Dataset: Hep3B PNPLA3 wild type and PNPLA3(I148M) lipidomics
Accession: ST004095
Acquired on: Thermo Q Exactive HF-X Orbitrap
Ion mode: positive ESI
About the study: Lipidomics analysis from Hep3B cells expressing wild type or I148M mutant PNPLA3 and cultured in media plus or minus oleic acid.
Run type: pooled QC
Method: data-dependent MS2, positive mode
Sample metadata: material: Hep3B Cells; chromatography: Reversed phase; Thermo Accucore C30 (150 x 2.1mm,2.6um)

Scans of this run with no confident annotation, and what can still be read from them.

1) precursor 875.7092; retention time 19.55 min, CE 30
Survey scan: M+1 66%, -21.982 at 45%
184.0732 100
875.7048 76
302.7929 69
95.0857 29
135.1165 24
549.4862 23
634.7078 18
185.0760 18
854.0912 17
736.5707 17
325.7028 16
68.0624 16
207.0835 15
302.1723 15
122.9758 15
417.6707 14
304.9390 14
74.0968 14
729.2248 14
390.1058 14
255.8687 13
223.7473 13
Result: No annotation.

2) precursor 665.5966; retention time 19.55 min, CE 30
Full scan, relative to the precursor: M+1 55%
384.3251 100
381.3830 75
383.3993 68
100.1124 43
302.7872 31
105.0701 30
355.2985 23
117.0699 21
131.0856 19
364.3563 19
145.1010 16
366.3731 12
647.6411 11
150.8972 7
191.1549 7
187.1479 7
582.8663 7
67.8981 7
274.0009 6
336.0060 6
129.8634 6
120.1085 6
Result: Unknown.

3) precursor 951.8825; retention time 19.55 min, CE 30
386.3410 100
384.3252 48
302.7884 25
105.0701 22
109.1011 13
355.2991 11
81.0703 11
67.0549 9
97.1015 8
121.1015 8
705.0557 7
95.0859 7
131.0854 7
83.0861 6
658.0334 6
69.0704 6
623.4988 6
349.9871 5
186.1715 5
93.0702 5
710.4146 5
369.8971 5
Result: No confident match or formula. The spectrum may be mixed.

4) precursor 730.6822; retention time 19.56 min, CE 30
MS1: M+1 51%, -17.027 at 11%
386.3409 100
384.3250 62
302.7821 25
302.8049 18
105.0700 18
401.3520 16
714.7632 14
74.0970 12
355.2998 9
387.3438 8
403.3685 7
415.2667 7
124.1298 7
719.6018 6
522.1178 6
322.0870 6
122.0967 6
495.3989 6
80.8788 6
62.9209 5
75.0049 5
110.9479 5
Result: Formula candidates: C44H93NO4P+ (51% of fragment height).

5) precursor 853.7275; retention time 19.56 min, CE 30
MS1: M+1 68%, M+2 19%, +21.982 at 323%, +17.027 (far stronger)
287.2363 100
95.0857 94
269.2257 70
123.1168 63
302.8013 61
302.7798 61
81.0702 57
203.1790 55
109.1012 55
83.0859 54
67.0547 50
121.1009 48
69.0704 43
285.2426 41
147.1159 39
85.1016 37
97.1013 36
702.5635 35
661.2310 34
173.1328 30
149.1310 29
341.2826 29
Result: Ion formula probably C55H97O6+.
Fragment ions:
  m/z 67.0547 C5H7+
  m/z 69.0704 C5H9+
  m/z 81.0702 C6H9+
  m/z 83.0859 C6H11+
  m/z 85.1016 C6H13+
  m/z 95.0857 C7H11+
  m/z 97.1013 C7H13+
  m/z 109.1012 C8H13+
  m/z 121.1009 C9H13+
  m/z 123.1168 C9H15+
  m/z 173.1328 C13H17+
  m/z 203.1790 C15H23+
  m/z 285.2426 C17H33O3+

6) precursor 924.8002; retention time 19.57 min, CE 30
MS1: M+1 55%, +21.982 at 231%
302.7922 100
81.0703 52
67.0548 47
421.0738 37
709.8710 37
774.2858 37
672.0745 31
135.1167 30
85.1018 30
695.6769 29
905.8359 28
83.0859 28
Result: Ion formula probably C59H106NO6+.

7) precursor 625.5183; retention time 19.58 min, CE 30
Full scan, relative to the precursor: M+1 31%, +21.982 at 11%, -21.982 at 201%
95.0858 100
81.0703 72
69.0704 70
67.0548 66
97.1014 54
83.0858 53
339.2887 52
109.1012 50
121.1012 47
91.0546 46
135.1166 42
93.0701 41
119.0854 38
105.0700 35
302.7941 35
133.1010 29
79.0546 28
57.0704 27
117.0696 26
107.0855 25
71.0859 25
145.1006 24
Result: Ion C41H69O4+, likely [M+H-H2O]+ of C41H70O5; structure open. Likely class: Glycerolipids.
Fragment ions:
  m/z 57.0704 C4H9+
  m/z 67.0548 C5H7+
  m/z 69.0704 C5H9+
  m/z 71.0859 C5H11+
  m/z 79.0546 C6H7+
  m/z 81.0703 C6H9+
  m/z 83.0858 C6H11+
  m/z 91.0546 C7H7+
  m/z 93.0701 C7H9+
  m/z 95.0858 C7H11+
  m/z 97.1014 C7H13+
  m/z 105.0700 C8H9+
  m/z 107.0855 C8H11+
  m/z 109.1012 C8H13+
  m/z 117.0696 C9H9+
  m/z 119.0854 C9H11+
  m/z 121.1012 C9H13+
  m/z 133.1010 C10H13+
  m/z 135.1166 C10H15+
  m/z 145.1006 C11H13+

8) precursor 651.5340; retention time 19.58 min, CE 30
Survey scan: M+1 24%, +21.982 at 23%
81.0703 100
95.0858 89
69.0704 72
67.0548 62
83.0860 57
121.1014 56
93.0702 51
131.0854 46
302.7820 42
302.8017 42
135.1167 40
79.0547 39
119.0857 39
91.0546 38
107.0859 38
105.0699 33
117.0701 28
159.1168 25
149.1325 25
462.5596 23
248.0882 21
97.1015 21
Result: Ion formula probably C43H71O4+.
Fragment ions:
  m/z 67.0548 C5H7+
  m/z 69.0704 C5H9+
  m/z 79.0547 C6H7+
  m/z 81.0703 C6H9+
  m/z 83.0860 C6H11+
  m/z 91.0546 C7H7+
  m/z 93.0702 C7H9+
  m/z 95.0858 C7H11+
  m/z 97.1015 C7H13+
  m/z 105.0699 C8H9+
  m/z 107.0859 C8H11+
  m/z 117.0701 C9H9+
  m/z 119.0857 C9H11+
  m/z 121.1014 C9H13+
  m/z 131.0854 C10H11+
  m/z 135.1167 C10H15+
  m/z 149.1325 C11H17+
  m/z 159.1168 C12H15+

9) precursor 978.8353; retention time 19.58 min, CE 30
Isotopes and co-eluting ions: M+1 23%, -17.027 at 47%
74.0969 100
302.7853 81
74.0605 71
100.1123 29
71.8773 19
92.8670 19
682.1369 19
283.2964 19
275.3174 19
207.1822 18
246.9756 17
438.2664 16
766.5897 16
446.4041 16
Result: No confident match or formula.

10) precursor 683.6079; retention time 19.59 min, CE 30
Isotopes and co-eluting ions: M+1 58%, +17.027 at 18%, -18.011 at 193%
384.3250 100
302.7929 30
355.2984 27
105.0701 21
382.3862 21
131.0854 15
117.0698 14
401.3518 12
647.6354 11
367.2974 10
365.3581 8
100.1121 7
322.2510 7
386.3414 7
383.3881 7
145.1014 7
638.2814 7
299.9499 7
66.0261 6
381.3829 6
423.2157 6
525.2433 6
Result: Not annotated.

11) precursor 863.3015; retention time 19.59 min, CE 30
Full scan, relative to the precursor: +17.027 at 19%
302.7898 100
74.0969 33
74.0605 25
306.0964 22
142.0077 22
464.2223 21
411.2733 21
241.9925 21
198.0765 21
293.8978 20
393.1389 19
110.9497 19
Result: No confident match or formula.

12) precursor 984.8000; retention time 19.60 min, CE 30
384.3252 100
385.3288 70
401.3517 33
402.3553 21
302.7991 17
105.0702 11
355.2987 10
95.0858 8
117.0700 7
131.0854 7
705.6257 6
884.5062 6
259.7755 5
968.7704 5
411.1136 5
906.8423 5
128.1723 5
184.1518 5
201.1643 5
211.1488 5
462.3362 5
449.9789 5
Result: No annotation. The spectrum may be mixed.

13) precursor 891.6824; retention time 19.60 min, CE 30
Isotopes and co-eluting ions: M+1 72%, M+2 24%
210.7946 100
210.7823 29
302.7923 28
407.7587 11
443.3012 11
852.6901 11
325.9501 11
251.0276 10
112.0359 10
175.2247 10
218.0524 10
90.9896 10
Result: Ion formula probably C55H96KO6+. Another ion of the same compound would help confirm this. Much of the strong signal is not assigned to this ion.

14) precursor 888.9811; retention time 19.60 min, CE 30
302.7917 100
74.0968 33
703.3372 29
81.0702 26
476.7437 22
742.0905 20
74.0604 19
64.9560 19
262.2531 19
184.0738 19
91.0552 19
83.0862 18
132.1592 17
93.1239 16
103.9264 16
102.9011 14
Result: Unknown.

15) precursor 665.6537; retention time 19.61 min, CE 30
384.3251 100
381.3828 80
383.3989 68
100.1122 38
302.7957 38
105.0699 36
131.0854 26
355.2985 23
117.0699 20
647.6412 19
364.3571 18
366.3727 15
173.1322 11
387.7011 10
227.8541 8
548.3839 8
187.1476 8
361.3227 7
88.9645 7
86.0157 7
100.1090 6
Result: Ion formula probably C42H85N2O3+. The spectrum may be mixed.

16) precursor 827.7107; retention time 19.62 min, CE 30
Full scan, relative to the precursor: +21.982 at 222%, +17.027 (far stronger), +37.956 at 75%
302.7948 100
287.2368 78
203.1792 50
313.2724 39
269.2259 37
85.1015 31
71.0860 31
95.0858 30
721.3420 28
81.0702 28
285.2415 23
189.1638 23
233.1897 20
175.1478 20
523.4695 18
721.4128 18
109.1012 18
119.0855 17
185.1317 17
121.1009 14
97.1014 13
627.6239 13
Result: Ion formula probably C53H95O6+. Likely class: Glycerolipids.
Fragment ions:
  m/z 71.0860 C5H11+
  m/z 81.0702 C6H9+
  m/z 85.1015 C6H13+
  m/z 95.0858 C7H11+
  m/z 97.1014 C7H13+
  m/z 109.1012 C8H13+
  m/z 119.0855 C9H11+
  m/z 121.1009 C9H13+
  m/z 175.1478 C13H19+
  m/z 189.1638 C14H21+
  m/z 203.1792 C15H23+
  m/z 233.1897 C16H25O+
  m/z 287.2368 C20H31O+

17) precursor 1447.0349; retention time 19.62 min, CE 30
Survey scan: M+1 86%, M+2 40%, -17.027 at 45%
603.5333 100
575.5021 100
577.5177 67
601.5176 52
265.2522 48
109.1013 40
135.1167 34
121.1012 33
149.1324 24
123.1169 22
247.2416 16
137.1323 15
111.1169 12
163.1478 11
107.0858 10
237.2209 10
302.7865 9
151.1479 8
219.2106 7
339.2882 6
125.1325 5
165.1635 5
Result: Composition C79H150NO17P2+; not identified further. Much of the strong signal is not assigned to this ion.

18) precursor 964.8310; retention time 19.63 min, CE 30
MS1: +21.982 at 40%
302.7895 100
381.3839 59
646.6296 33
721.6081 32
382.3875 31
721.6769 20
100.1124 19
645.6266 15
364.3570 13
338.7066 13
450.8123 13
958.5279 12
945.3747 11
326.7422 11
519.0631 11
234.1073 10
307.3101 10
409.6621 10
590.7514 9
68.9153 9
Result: Ion formula probably C62H110NO6+. Much of the strong signal is not assigned to this ion.

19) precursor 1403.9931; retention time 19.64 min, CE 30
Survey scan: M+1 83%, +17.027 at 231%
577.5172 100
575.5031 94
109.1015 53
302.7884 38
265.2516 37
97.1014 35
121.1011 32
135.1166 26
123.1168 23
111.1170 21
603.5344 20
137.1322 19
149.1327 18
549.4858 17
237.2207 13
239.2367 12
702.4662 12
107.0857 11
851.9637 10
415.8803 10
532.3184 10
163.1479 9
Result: Composition C77H145O17P2+; not identified further.

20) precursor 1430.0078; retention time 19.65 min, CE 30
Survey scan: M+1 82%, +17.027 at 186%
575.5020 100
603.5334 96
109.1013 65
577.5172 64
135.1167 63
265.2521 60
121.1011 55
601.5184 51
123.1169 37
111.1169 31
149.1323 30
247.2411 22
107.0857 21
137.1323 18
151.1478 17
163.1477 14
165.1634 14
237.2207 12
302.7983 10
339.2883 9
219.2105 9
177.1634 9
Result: Composition C79H147O17P2+; not identified further.

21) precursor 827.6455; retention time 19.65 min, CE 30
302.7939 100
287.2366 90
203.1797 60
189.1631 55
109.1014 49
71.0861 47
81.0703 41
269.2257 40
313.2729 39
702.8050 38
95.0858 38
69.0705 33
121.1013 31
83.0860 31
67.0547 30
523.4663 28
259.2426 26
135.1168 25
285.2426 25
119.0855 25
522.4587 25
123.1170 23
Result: No annotation.

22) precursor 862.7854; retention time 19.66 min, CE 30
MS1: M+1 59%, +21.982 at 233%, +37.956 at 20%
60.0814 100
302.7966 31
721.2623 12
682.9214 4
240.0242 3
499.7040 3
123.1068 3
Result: Ion formula probably C54H104NO6+.
Fragment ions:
  m/z 60.0814 C3H10N+
